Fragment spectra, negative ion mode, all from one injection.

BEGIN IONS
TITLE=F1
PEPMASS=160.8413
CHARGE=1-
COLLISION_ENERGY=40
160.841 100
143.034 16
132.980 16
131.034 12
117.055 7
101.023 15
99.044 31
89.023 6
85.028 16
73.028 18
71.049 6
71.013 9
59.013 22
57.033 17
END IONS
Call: Not annotated. The spectrum may be mixed. tR 191 s.

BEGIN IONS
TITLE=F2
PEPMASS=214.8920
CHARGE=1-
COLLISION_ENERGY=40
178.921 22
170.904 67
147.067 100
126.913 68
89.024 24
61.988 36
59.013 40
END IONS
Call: Unassigned. The spectrum may be mixed. tR 191 s.

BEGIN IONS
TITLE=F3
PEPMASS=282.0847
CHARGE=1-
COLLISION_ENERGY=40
282.085 40 C10H12N5O5- precursor
159.070 5
150.041 100 C5H4N5O-
133.015 23
125.057 4
108.020 11 C4H2N3O-
54.064 4
END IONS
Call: Likely Guanosine, Nc1nc2c(ncn2C2OC(CO)C(O)C2O)c(=O)[nH]1 (C10H13N5O5, [M-H]-). tR 194 s.
Structure candidates for C10H13N5O5 [M-H]-, most likely first: Guanosine, Nc1nc2c(ncn2C2OC(CO)C(O)C2O)c(=O)[nH]1 82% | not listed 18%

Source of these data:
Species: Triticum aestivum
Instrument: Thermo Q Exactive HF-X Orbitrap
Preparation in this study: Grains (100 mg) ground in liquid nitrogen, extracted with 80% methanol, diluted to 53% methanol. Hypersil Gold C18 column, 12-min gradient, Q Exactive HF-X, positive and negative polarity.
Run details: strain: Zhengmai 7698; method: negative polarity, C18; material: grain; extract: 80% methanol; cultivar: ZM7698
Data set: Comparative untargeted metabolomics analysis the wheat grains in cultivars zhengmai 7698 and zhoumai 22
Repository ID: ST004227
